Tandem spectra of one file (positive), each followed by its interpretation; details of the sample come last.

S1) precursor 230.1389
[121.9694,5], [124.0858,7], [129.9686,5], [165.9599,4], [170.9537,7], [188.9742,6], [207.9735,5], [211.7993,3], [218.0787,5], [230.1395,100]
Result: Best ion formula, uncertain: C12H16N5+. Another ion of the same compound would help confirm this. Retention time: 598 s.

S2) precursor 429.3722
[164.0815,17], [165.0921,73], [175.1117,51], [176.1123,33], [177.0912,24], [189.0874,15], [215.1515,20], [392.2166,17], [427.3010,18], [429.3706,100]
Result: Composition C29H49O2+; not identified further. Retention time: 581 s.

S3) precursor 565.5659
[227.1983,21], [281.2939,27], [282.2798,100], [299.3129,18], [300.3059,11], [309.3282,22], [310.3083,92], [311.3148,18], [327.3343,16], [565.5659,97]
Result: [M+H]+ of C36H72N2O2; a weak lead is N-[2-(hexadecanoylamino)ethyl]octadecanamide, CCCCCCCCCCCCCCCCCC(=O)NCCNC(=O)CCCCCCCCCCCCCCC or something close to it. (p = 0.68). Retention time: 580 s.
Assigned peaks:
  565.5659 precursor
  327.3343 C20H43N2O+
  310.3083 C20H40NO+
  309.3282 C20H41N2+
  282.2798 C18H36NO+
  281.2939 C18H37N2+
Chance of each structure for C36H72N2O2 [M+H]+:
  N-[2-(hexadecanoylamino)ethyl]octadecanamide, CCCCCCCCCCCCCCCCCC(=O)NCCNC(=O)CCCCCCCCCCCCCCC 68%
  none of these 32%

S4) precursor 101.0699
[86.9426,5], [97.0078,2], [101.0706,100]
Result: Best ion formula, uncertain: C4H9N2O+. This scan alone may not settle the call. Retention time: 596 s.

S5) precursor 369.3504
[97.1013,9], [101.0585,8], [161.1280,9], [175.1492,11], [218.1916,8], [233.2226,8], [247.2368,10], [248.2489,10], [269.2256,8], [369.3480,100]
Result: Composition C27H45+; not identified further. This scan alone may not settle the call. Retention time: 575 s.

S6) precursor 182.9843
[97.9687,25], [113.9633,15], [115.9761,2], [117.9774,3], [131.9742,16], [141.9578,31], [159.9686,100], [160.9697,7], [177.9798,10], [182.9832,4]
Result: Reads as inorganic or metal-containing ion. (p = 0.80). Retention time: 599 s.

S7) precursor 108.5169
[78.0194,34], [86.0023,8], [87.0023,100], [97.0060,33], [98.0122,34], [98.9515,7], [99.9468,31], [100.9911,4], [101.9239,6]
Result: Reads as inorganic or metal-containing ion. This scan alone may not settle the call. (p = 0.76). Retention time: 599 s.

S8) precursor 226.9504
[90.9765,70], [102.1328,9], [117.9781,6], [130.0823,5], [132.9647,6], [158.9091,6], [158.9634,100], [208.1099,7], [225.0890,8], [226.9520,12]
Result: Likely salt cluster ion: C3HO4F3Na3+. This scan alone may not settle the call. (p = 0.95). Retention time: 595 s.

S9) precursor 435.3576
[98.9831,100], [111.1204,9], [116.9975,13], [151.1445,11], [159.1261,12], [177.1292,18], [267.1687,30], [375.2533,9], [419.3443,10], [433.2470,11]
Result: Ion C24H52O4P+, likely [M+H]+ of C24H51O4P; structure open. Likely class: Organic phosphoric acids and derivatives. (p = 0.81). Retention time: 574 s.
Assigned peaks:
  98.9831 H4O4P+
Chance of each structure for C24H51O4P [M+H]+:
  Tris(2-ethylhexyl)phosphate, CCCCC(CC)COP(=O)(OCC(CC)CCCC)OCC(CC)CCCC 43%
  didodecyl hydrogen phosphate, CCCCCCCCCCCCOP(=O)(O)OCCCCCCCCCCCC 6%
  trioctyl phosphate, CCCCCCCCOP(=O)(OCCCCCCCC)OCCCCCCCC 3%
  none of these 48%

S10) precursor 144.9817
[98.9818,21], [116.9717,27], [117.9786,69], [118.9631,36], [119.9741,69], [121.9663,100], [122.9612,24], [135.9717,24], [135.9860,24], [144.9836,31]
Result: Reads as inorganic or metal-containing ion. (p = 0.80). Retention time: 598 s.

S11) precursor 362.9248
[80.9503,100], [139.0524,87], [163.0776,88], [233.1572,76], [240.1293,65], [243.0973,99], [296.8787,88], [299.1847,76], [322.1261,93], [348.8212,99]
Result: Reads as inorganic or metal-containing ion. This scan alone may not settle the call. (p = 0.77). Retention time: 597 s.

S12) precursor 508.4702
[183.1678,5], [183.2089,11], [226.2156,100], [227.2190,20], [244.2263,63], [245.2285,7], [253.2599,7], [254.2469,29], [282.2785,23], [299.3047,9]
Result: Likely the lipid Cer 32:2;O2 (C32H61NO3, [M+H]+). (p = 0.88). Retention time: 581 s.
Assigned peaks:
  282.2785 C18H36NO+
  254.2469 C16H32NO+
  244.2263 C14H30NO2+
  226.2156 C14H28NO+
  183.2089 C13H27+

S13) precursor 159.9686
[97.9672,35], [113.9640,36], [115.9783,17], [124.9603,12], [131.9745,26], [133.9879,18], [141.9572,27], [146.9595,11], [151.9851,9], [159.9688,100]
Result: Reads as inorganic or metal-containing ion. (p = 0.80). Retention time: 601 s.

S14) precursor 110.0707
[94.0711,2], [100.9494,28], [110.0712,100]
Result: Composition C5H8N3+; not identified further. This scan alone may not settle the call. Retention time: 595 s.

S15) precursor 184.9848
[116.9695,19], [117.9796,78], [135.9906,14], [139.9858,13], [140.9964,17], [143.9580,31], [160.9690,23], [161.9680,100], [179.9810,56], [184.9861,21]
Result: Reads as inorganic or metal-containing ion. (p = 0.80). Retention time: 598 s.

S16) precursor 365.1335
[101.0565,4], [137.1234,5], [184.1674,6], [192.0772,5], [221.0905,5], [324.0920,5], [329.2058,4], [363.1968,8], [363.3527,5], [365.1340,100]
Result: Best ion formula, uncertain: C20H22NaO5+. Another ion of the same compound would help confirm this. Retention time: 592 s.

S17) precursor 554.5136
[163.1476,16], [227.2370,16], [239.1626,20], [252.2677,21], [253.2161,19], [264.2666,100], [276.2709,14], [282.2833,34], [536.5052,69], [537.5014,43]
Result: Likely the lipid Cer 34:1;O3 (C34H67NO4, [M+H]+). (p = 0.75). Retention time: 572 s.
Assigned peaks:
  536.5052 C34H66NO3+ (loss of H2O)
  264.2666 C18H34N+
  253.2161 C16H29O2+
  252.2677 C17H34N+
  239.1626 C14H23O3+
  227.2370 C15H31O+
  163.1476 C12H19+

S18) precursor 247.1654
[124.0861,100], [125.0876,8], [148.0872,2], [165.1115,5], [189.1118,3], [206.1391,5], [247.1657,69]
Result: Best ion formula, uncertain: C12H19N6+. (p = 0.74). Retention time: 595 s.
Assigned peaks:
  247.1657 precursor
  206.1391 C10H16N5+ (loss of C2H3N)
  124.0861 C6H10N3+

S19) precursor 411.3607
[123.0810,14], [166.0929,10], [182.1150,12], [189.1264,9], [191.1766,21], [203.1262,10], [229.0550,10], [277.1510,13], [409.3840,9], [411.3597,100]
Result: Best ion formula, uncertain: C29H47O+. This scan alone may not settle the call. Retention time: 585 s.

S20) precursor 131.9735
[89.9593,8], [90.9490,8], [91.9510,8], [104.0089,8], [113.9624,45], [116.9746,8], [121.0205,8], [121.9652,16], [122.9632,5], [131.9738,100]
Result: Likely iron adduct ion: FeC2H6NO2+. This scan alone may not settle the call. (p = 0.93). Retention time: 599 s.

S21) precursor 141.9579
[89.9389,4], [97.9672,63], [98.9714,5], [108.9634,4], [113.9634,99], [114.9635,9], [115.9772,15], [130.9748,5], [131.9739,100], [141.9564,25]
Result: Reads as inorganic or metal-containing ion. (p = 0.80). Retention time: 601 s.

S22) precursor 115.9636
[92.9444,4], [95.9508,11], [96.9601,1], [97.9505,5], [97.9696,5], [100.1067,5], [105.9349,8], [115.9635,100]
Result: Reads as inorganic or metal-containing ion. (p = 0.80). Retention time: 598 s.

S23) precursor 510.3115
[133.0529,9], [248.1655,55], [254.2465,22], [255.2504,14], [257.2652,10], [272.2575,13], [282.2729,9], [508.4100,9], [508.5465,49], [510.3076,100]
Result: Best ion formula, uncertain: C33H40N3O2+. This scan alone may not settle the call. Retention time: 589 s.

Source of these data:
Species: Homo sapiens
MS platform: maXis
Preparation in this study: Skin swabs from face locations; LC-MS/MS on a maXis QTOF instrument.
Treatment: Colgate facial cleanser
Time: day 1, 0 hours after first use
Material: facial skin swab
Dataset: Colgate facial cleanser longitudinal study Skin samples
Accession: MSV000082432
